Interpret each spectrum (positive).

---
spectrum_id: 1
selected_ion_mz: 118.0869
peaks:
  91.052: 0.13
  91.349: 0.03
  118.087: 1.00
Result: Ion formula probably C5H12NO2+. This scan alone may not settle the call. RT = 1.6 min

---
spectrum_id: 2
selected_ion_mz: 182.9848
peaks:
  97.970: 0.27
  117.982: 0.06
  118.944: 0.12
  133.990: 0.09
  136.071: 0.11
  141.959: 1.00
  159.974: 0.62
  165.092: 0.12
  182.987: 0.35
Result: Reads as inorganic or metal-containing ion. RT = 1.6 min

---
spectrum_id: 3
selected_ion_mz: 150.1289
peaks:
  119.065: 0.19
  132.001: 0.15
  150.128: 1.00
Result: Ion formula probably C10H16N+. This scan alone may not settle the call. RT = 1.6 min

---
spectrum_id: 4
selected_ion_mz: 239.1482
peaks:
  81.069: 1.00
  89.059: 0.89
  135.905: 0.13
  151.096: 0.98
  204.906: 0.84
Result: Low-mass fragments fit 89.059 C4H9O2+. Often a marker: 89.059 (polyethylene glycol unit); isomers are possible. Candidate ion formulas, none certain: C10H23O6+, score 0.47. RT = 1.8 min

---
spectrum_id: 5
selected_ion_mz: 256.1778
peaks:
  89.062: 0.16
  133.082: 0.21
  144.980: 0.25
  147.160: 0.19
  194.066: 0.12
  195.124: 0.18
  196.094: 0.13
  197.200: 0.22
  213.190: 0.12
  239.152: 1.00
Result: Ion formula probably C10H26NO6+. This scan alone may not settle the call. RT = 1.8 min

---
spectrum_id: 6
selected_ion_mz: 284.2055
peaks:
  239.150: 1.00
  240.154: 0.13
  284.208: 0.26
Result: Ion C12H30NO6+, likely [M+NH4]+ of C12H26O6; structure open. This scan alone may not settle the call. RT = 1.8 min.
Structure candidates for C12H26O6 [M+NH4]+, most likely first: 3,6,9,12,15-Pentaoxaheptadecan-1-ol, CCOCCOCCOCCOCCOCCO: 0.49 | not listed: 0.51
Fragment ions: m/z 239.150 C10H23O6+ | m/z 284.208 C12H30NO6+ precursor

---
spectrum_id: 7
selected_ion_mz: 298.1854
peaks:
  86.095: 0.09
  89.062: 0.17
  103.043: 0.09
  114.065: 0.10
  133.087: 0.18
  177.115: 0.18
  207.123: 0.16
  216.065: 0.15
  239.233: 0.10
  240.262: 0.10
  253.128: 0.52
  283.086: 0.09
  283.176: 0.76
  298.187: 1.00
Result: Neutral losses: C2H7N to 253.128, C3H9NO2 to 207.123. Low-mass fragments fit 86.095 C5H12N+. Candidate ion formulas, none certain: C12H28NO7+, score 0.20. RT = 1.9 min

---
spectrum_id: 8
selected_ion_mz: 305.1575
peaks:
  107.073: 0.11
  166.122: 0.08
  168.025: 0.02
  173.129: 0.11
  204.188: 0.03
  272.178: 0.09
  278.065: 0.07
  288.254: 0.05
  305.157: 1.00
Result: Ion formula C12H26NaO7+; adduct and structure open. Another ion of the same compound would help confirm this. RT = 1.9 min

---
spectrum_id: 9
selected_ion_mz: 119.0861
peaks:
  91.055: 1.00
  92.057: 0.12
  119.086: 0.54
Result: Ion formula probably C9H11+. RT = 2.0 min.
Fragment ions: m/z 91.055 C7H7+ | m/z 119.086 C9H11+ precursor

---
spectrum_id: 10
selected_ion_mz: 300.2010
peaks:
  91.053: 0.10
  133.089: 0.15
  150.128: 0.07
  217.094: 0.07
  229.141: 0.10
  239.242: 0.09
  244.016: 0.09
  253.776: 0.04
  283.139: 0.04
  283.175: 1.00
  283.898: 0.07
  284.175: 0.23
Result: Likely Hexaethylene glycol, OCCOCCOCCOCCOCCOCCO (C12H26O7, [M+NH4]+). RT = 2.0 min.
Structure candidates for C12H26O7 [M+NH4]+, most likely first: Hexaethylene glycol, OCCOCCOCCOCCOCCOCCO: 0.81 | not listed: 0.19
Fragment ions: m/z 91.053 C7H7+ | m/z 150.128 C10H16N+ | m/z 229.141 C12H21O4+ | m/z 283.175 C12H27O7+

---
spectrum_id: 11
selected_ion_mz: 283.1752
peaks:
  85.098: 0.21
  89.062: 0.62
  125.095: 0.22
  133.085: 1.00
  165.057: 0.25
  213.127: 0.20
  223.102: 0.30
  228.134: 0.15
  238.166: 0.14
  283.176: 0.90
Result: Ion formula C12H27O7+; adduct and structure open. This scan alone may not settle the call. RT = 2.0 min

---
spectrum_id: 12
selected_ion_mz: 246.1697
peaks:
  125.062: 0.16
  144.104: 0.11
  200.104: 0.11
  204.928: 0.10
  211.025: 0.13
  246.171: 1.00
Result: Ion formula C12H24NO4+; adduct and structure open. This scan alone may not settle the call. RT = 2.0 min

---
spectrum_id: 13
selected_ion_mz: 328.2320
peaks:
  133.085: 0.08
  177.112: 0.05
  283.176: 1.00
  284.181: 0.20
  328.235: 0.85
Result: [M+NH4]+ of C14H30O7; best candidate, uncertain: CCOCCOCCOCCOCCOCCOCCO. Class: Organooxygen compounds. This scan alone may not settle the call. RT = 2.1 min.
Structure candidates for C14H30O7 [M+NH4]+, most likely first: CCOCCOCCOCCOCCOCCOCCO: 0.57 | not listed: 0.43
Fragment ions: m/z 133.085 C6H13O3+ | m/z 177.112 C8H17O4+ | m/z 283.176 C12H27O7+ | m/z 328.235 C14H34NO7+ precursor

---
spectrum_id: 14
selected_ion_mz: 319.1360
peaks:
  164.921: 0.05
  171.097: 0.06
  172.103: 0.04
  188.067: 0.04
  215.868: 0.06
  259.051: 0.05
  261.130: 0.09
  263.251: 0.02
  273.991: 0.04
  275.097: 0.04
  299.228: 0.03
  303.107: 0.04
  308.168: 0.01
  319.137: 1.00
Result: Ion formula C12H24NaO8+; adduct and structure open. Another ion of the same compound would help confirm this. RT = 2.1 min

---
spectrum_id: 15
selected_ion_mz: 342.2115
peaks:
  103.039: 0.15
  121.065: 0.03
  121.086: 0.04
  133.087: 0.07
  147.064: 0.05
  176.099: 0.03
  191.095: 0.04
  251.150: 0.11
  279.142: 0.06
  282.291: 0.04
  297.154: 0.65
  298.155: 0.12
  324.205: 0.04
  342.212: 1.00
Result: Neutral losses: C2H7N to 297.154, C3H9NO2 to 251.150. Candidate ion formulas, none certain: C14H32NO8+, score 0.75. The first would be C14H31NO8 as [M+H]+. If C14H32NO8+: main product ions: 324.205 C14H30NO7+, 297.154 C12H25O8+, 279.142 C12H23O7+, 251.150 C11H23O6+, 147.064 C6H11O4+, 133.087 C6H13O3+, 121.086 C5H13O3+, 121.065 C8H9O+, 103.039 C4H7O3+. RT = 2.2 min

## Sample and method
Organism: Homo sapiens
Mass spectrometer: maXis
Preparation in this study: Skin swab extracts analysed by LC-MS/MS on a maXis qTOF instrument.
Material: skin swab extract
Dataset: skin swabs
Keywords: skin swabs, lesions
MassIVE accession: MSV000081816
